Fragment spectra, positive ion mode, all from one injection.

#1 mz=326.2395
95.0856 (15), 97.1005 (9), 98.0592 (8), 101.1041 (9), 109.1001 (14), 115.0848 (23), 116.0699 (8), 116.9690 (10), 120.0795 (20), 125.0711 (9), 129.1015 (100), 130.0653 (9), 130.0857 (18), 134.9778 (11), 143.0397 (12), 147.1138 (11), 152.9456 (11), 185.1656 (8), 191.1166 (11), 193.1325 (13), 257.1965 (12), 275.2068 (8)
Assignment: Fragments with one fitting formula: 115.0848 C5H11N2O+, 97.1005 C7H13+, 95.0856 C7H11+. No confident formula. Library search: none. RT 6.3 min.

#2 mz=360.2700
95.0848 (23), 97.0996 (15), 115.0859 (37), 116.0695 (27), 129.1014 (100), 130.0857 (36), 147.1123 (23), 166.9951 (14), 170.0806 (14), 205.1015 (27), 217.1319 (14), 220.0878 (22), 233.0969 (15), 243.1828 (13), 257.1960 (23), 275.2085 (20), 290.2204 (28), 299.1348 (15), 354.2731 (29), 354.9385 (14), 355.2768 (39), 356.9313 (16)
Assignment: Fragments with one fitting formula: 116.0695 C5H10NO2+, 115.0859 C5H11N2O+, 97.0996 C7H13+. No confident formula. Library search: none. RT 6.4 min.

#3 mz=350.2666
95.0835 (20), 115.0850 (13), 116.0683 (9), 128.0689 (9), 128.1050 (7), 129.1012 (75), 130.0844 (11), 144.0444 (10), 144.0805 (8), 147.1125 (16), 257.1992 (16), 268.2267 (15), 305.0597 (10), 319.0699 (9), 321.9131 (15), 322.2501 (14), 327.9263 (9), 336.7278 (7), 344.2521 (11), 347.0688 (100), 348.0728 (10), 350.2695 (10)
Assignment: Fragments with one fitting formula: 116.0683 C5H10NO2+, 115.0850 C5H11N2O+. No confident formula. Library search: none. RT 6.4 min.

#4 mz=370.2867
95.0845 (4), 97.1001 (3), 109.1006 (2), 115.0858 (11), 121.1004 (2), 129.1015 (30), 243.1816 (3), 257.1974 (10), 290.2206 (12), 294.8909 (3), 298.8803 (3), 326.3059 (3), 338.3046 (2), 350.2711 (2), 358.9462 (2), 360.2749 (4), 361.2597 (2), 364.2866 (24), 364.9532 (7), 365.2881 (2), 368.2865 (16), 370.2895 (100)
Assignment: Fragments with one fitting formula: 115.0858 C5H11N2O+, 97.1001 C7H13+. No confident formula. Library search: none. RT 6.5 min.

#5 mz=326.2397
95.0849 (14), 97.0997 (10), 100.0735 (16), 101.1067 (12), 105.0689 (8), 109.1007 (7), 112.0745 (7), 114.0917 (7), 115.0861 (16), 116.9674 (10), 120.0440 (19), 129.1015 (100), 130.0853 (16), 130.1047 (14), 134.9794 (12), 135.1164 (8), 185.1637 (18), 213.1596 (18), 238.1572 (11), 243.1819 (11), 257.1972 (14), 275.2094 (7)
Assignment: Fragments with one fitting formula: 115.0861 C5H11N2O+, 101.1067 C5H13N2+, 97.0997 C7H13+. No confident formula. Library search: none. RT 6.5 min.

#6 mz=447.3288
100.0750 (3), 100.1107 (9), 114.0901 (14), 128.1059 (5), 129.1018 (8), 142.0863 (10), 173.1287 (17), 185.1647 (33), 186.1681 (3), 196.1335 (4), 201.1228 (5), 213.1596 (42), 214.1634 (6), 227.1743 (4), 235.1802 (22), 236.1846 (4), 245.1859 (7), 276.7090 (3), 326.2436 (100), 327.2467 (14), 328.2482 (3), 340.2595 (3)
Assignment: Ion C25H43N4O3+, likely [M+H]+ of C25H42N4O3; structure open. RT 6.6 min.
Structure candidates for C25H42N4O3 [M+H]+, most likely first: CNC(C(=O)NC(C(=O)N(C)C(C(=O)NCCc1ccccc1)C(C)C)C(C)C)C(C)C (0.45); CC(C)C(N)C(=O)N(C)C(C(=O)N(C)C(C(=O)NCCc1ccccc1)C(C)C)C(C)C (in silico) (0.05); something else (0.50)

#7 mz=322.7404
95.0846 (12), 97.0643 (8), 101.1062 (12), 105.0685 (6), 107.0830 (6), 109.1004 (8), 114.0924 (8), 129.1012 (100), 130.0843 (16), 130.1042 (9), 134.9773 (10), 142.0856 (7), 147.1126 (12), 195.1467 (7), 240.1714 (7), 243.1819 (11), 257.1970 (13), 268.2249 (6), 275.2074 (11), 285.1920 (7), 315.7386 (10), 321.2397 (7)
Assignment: Fragments with one fitting formula: 114.0924 C6H12NO+, 101.1062 C5H13N2+. No confident formula. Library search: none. RT 6.7 min.

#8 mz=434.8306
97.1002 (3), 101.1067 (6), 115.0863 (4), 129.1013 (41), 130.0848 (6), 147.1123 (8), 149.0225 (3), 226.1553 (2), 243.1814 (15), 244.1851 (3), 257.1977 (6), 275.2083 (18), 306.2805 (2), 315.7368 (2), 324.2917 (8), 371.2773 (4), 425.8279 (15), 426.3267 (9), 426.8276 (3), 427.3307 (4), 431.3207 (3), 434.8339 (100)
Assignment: Fragments with one fitting formula: 115.0863 C5H11N2O+, 101.1067 C5H13N2+, 97.1002 C7H13+. No confident formula. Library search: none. RT 6.8 min.

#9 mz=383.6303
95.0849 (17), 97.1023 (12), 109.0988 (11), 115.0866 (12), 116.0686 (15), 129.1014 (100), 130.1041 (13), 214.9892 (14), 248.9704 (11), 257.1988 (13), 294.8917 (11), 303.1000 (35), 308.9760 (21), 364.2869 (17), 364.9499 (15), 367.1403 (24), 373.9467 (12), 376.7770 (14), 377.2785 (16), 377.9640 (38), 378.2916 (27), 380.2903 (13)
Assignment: Fragments with one fitting formula: 116.0686 C5H10NO2+, 115.0866 C5H11N2O+, 97.1023 C7H13+. No confident formula. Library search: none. RT 6.8 min.

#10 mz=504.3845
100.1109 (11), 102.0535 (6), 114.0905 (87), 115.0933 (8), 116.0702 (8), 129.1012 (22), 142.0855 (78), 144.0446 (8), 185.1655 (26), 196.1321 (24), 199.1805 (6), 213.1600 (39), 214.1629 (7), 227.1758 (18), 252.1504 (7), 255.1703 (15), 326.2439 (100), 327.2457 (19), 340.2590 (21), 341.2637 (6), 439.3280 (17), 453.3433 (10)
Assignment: Fragments with one fitting formula: 116.0702 C5H10NO2+, 102.0535 C4H8NO2+, 100.1109 C6H14N+. No confident formula. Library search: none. RT 6.8 min.

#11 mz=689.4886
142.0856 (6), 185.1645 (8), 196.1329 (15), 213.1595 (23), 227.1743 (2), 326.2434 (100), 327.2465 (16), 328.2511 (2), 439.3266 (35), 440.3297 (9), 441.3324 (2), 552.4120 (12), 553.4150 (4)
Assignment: Ion C37H65N6O6+, likely [M+H]+ of C37H64N6O6; structure open. RT 7.0 min.
Structure candidates for C37H64N6O6 [M+H]+, most likely first: CNC(C(=O)NC(C(=O)N(C)C(C(=O)N(C)C(C(=O)N(C)C(C(=O)NCCc1ccc(O)cc1)C(C)C)C(C)C)C(C)C)C(C)C)C(C)C (0.08); CNC(C(=O)NC(C(=O)N(C)C(C(=O)N(C)C(C(=O)N(C)C(C(=O)NCC(O)c1ccccc1)C(C)C)C(C)C)C(C)C)C(C)C)C(C)C (0.07); CNC(C(=O)NC(C(=O)N(C)C(C(=O)N(C)C(C(=O)N(C)C(C(=O)NCCc1ccccc1O)C(C)C)C(C)C)C(C)C)C(C)C)C(C)C (in silico) (0.05); CNC(C(=O)NC(C(=O)N(C)C(C(=O)N(C)C(C(=O)N(C)C(C(=O)NCCc1cccc(O)c1)C(C)C)C(C)C)C(C)C)C(C)C)C(C)C (in silico) (0.03); something else (0.77)

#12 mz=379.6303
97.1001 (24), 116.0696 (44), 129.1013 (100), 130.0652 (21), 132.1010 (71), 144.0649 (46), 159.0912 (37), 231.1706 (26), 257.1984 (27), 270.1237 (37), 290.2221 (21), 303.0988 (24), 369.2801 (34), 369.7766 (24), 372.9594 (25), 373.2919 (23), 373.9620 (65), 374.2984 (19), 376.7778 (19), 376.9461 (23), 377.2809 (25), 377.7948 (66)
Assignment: Fragments with one fitting formula: 116.0696 C5H10NO2+, 97.1001 C7H13+. No confident formula. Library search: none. RT 7.1 min.

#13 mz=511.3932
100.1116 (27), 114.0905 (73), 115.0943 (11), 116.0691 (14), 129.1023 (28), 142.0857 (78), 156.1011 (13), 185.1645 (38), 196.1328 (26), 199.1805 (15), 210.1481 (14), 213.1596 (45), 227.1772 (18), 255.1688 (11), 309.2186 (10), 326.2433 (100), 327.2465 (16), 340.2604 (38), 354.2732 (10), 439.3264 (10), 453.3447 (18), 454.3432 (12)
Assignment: Fragments with one fitting formula: 116.0691 C5H10NO2+, 100.1116 C6H14N+. No confident formula. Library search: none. RT 7.2 min.

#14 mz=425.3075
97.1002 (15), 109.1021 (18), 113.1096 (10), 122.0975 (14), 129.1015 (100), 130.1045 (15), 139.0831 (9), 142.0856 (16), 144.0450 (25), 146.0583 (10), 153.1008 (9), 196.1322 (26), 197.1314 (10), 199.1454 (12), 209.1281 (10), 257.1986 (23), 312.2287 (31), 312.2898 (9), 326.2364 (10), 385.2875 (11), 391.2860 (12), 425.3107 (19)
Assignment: Fragments with one fitting formula: 122.0975 C8H12N+, 109.1021 C8H13+, 97.1002 C7H13+. No confident formula. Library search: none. RT 7.2 min.

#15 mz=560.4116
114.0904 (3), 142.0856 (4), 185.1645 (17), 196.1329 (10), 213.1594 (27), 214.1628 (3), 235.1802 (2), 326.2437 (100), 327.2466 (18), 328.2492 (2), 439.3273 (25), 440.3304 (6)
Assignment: Tentatively CNC(C(=O)NC(C(=O)N(C)C(C(=O)N(C)C(C(=O)NCCc1ccccc1)C(C)C)C(C)C)C(C)C)C(C)C or a related isomer (C31H53N5O4, [M+H]+). RT 7.3 min.
Structure candidates for C31H53N5O4 [M+H]+, most likely first: CNC(C(=O)NC(C(=O)N(C)C(C(=O)N(C)C(C(=O)NCCc1ccccc1)C(C)C)C(C)C)C(C)C)C(C)C (0.55); CC(C)C(N)C(=O)N(C)C(C(=O)N(C)C(C(=O)N(C)C(C(=O)NCCc1ccccc1)C(C)C)C(C)C)C(C)C (in silico) (0.04); something else (0.41)

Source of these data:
Sample origin: Photorhabdus or Xenorhabdus
Mass spectrometer: impact
Preparation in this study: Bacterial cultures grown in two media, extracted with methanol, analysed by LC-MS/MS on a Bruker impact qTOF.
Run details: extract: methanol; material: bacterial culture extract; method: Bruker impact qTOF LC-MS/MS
Project: PhotoXeno Thai screen
Tags: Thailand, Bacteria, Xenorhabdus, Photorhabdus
